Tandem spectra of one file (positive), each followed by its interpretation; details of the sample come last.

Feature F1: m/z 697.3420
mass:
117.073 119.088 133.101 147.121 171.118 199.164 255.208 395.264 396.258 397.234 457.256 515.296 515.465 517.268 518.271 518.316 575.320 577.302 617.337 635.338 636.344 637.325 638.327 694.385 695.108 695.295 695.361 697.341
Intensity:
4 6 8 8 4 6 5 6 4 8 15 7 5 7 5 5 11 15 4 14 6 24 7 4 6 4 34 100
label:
- - [C10H13+] - - - - [C19H39O8+] - [C23H34NaO4+] [C25H38NaO6+] [C28H44NaO7+] - - - - - [C31H45O10+] - [C32H52NaO11+] [C32H53NaO11+•] [C33H49O12+] - - - - - [precursor]
-> Best ion formula, uncertain: C33H54NaO14+. A better scan would help confirm this. Observed at 6.0 min.

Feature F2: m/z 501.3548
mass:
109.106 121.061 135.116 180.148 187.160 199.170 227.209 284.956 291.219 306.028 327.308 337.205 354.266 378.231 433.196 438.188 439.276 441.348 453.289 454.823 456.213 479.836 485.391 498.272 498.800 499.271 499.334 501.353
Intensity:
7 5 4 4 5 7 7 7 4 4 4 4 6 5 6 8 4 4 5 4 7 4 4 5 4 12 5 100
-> Ion formula C29H50NaO5+; adduct and structure open. This ion alone may not settle the call. Observed at 6.0 min.

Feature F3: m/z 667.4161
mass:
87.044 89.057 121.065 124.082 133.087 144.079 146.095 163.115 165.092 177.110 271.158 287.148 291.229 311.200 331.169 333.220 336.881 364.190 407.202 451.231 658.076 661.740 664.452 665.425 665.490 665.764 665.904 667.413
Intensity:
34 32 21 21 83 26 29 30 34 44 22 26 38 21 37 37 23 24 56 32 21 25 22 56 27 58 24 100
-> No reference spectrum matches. No confident formula. By mass alone: 146.095 C10H12N+, 121.065 C8H9O+, 87.044 C4H7O2+. Observed at 6.1 min.

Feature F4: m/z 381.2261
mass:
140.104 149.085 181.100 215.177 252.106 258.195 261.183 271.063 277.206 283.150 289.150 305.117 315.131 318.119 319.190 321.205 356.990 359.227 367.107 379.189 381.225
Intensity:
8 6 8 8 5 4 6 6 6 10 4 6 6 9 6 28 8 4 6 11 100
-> Best ion formula, uncertain: C19H34NaO6+. A better scan would help confirm this. Observed at 6.1 min.

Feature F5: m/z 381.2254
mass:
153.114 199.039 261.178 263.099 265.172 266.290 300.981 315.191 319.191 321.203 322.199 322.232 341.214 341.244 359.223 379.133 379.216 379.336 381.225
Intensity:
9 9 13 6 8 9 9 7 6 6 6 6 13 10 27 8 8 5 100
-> Best ion formula, uncertain: C19H34NaO6+. A better scan would help confirm this. Observed at 6.1 min.

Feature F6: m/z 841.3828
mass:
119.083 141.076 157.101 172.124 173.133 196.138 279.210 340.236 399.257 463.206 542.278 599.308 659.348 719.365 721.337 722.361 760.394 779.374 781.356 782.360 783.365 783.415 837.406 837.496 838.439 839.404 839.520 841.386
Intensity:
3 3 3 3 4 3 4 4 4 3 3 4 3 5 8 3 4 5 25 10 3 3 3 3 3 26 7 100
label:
- [C5H9N4O+] [C12H13+] [C13H16+•] [C13H17+] - [C21H27+] - - - - - - - - - - - [C40H50N6NaO9+] - - - - - - - - [precursor]
-> Best ion formula, uncertain: C41H54N8NaO10+. A better scan would help confirm this. Observed at 6.0 min.

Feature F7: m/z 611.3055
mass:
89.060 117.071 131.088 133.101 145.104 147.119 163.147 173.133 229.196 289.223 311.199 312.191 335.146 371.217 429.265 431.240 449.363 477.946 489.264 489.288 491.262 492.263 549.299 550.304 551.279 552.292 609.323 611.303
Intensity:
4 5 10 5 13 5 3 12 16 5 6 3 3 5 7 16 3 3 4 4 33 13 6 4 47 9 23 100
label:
[C4H9O2+] - - [C10H13+] - - [C12H19+] [C13H17+] [C17H25+] - - - [C16H24NaO6+] [C21H32NaO4+] [C26H37O5+] [C23H36NaO6+] - - [C22H42NaO10+] [C21H45O12+] - - [C28H46NaO9+] - [C27H44NaO10+] - - [precursor]
-> Likely formula C29H48O12 ([M+Na]+, ion C29H48NaO12+). A better scan would help confirm this. Observed at 6.0 min.

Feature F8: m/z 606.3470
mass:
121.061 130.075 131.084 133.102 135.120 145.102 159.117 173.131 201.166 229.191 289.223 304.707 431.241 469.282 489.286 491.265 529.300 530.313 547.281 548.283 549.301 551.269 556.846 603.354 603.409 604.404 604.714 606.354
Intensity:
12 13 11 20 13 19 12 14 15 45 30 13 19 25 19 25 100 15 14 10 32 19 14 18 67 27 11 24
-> Ion formula C29H52NO12+; adduct and structure open. A better scan would help confirm this. Observed at 6.0 min.

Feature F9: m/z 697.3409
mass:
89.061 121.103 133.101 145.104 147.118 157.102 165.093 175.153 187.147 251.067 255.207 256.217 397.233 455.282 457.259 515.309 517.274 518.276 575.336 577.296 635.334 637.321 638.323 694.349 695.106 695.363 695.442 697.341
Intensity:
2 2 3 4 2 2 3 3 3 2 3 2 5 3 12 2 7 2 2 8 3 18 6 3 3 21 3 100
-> Best ion formula, uncertain: C33H54NaO14+. A better scan would help confirm this. Observed at 6.1 min.

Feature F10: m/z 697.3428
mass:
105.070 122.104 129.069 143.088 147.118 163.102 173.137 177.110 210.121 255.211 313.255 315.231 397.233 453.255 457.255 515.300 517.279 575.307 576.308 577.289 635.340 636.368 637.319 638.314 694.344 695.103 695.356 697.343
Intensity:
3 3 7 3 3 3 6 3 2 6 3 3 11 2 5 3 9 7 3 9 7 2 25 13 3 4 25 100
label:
[C8H9+] - [C10H9+] - - - - - - [C19H27+] - [C21H31O2+] [C23H34NaO4+] - [C25H38NaO6+] - [C27H42NaO8+] [C28H47O12+] - - [C32H52NaO11+] - [C31H50NaO12+] - - - - [precursor]
-> Best ion formula, uncertain: C33H54NaO14+. A better scan would help confirm this. Observed at 6.1 min.

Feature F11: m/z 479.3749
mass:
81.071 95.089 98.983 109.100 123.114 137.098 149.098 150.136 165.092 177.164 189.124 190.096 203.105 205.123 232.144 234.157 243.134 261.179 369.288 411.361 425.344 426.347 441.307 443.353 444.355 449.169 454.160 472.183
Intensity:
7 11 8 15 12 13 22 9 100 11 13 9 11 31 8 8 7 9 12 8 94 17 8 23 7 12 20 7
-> Ion formula C29H51O5+; adduct and structure open. A better scan would help confirm this. Observed at 6.0 min.

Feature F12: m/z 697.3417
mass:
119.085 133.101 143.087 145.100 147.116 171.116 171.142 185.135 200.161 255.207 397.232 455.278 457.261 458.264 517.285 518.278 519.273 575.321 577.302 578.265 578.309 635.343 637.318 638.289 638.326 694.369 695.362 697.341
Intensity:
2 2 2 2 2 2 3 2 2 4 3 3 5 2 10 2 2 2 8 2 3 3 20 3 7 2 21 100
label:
[C9H11+] [C10H13+] - [C11H13+] [C11H15+] [C13H15+] - - - - [C23H34NaO4+] [C26H40NaO5+] [C20H41O11+] - [C22H45O13+] - - - [C31H45O10+] - [C31H46O10+•] - [C31H50NaO12+] [C30H47NaO13+•] - - - [precursor]
-> Best ion formula, uncertain: C33H54NaO14+. A better scan would help confirm this. Observed at 6.1 min.

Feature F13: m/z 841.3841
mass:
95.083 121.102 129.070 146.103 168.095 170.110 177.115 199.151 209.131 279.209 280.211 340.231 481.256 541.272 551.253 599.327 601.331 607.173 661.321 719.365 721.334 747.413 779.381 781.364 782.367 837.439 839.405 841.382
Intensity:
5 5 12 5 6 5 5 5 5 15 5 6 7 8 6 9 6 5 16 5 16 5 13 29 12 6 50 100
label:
- - [C10H9+] - - - - - [C16H17+] - - - - - - - - [C26H28N6NaO10+] [C35H42N8NaO4+] - - - [C40H52N8NaO7+] - - - - [precursor]
-> Best ion formula, uncertain: C41H54N8NaO10+. A better scan would help confirm this. Observed at 6.0 min.

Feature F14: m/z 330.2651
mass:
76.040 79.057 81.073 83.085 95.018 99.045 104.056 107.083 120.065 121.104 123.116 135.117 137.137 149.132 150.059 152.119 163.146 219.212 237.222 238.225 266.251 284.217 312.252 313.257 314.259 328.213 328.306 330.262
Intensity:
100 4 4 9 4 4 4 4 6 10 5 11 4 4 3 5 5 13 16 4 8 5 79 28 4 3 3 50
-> Ion formula C18H36NO4+; adduct and structure open. A better scan would help confirm this. Observed at 6.0 min.

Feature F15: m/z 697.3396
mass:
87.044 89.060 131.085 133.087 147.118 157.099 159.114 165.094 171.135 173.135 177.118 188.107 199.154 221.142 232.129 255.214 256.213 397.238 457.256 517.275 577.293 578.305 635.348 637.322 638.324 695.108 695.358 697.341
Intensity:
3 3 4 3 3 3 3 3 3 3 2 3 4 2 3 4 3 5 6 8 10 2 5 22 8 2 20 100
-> Best ion formula, uncertain: C33H54NaO14+. A better scan would help confirm this. Observed at 6.1 min.

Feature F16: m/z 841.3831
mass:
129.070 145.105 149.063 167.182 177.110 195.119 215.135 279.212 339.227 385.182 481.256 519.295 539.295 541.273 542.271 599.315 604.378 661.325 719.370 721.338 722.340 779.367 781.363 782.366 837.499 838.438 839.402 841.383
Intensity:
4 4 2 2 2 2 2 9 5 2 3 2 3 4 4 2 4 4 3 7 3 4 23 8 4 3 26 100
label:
[C10H9+] - - - - - - [C10H27N6O3+] - - - - - - - - - - - - - - [C39H50N8NaO8+] - - - - [precursor]
-> Best ion formula, uncertain: C41H54N8NaO10+. A better scan would help confirm this. Observed at 6.0 min.

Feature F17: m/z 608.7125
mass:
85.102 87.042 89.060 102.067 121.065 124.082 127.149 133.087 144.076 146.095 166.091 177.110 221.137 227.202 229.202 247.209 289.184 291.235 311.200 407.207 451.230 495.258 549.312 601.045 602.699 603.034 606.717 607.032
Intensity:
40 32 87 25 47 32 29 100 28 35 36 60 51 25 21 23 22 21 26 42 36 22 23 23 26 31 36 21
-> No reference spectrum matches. No confident formula. By mass alone: 133.087 C6H13O3+, 121.065 C8H9O+, 89.060 C4H9O2+. Often a marker: 133.087 (polyethylene glycol unit), 89.060 (polyethylene glycol unit); isomers are possible. Observed at 6.1 min.

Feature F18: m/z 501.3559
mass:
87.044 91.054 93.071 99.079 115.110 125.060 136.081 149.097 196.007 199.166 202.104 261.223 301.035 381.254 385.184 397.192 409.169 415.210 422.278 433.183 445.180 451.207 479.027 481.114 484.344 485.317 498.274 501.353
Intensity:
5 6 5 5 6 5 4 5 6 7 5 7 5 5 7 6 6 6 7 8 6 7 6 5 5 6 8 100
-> Best ion formula, uncertain: C29H50NaO5+. This ion alone may not settle the call. Observed at 6.0 min.

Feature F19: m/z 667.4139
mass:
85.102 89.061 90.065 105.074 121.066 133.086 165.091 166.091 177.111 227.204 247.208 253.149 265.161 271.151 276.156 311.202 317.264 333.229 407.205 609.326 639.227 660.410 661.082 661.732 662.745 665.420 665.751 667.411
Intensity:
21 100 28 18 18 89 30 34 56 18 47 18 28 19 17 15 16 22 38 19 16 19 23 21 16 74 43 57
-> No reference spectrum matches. No confident formula. By mass alone: 133.086 C6H13O3+, 85.102 C6H13+. Often a marker: 133.086 (polyethylene glycol unit); isomers are possible. Observed at 6.1 min.

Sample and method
Sample origin: Homo sapiens
Instrument: maXis
Study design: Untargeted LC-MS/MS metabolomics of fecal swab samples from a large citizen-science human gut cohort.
Clinical group: unhealthy (not otherwise specified)
Extract: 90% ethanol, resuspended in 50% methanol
Material: feces
Dataset: AmericanGut3K dataset
Accession: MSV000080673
